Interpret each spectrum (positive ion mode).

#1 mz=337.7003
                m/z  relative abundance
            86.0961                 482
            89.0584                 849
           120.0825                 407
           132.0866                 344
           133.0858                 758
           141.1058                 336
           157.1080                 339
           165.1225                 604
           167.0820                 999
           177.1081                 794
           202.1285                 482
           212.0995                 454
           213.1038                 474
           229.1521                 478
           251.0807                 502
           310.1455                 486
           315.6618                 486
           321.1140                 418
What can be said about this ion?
Low-mass fragments fit 89.0584 C4H9O2+, 86.0961 C5H12N+. Possible markers: 89.0584 (polyethylene glycol unit), 86.0961 (leucine or isoleucine immonium). RT = 203 s

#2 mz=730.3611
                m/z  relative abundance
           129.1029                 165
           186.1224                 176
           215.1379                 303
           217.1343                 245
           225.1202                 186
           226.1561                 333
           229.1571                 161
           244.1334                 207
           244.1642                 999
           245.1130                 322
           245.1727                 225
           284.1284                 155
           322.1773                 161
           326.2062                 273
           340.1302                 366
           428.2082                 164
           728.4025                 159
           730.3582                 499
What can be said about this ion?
C35H52N7O8S+; most likely C35H51N7O8S as [M+H]+. No structure assigned. A better scan would help confirm this. RT = 211 s.
Possible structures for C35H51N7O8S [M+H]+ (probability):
0.19 CSCCC(NC(=O)C1CCC(=O)N1)C(=O)N1CCCC1C(=O)NC(Cc1ccccc1)C(=O)N1CCCC1C(=O)NC(CCCCN)C(=O)O (in silico)
0.81 none of these

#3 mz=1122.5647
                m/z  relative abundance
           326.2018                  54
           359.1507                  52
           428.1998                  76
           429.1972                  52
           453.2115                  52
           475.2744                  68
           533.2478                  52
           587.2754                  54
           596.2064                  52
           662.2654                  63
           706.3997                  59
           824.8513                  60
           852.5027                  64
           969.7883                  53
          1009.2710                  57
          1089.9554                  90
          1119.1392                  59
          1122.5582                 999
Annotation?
Composition C55H77N11NaO13+; not identified further. Likely class: Carboxylic acids and derivatives. Another ion of the same compound would help confirm this. RT = 231 s

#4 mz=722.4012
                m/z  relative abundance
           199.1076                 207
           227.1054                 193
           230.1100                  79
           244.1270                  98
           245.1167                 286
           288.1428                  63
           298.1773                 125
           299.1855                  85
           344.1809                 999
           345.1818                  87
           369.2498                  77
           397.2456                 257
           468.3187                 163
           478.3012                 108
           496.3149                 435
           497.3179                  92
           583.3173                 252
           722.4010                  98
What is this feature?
Candidate ion formulas, none certain: C38H61NO10P+ (100% of fragment height). RT = 257 s

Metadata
MS platform: maXis
Setting: bioreactor
Time: 24 h
Treatment: Glycocholic acid
Dataset: Bile Acid Bioreactor Samples
Repository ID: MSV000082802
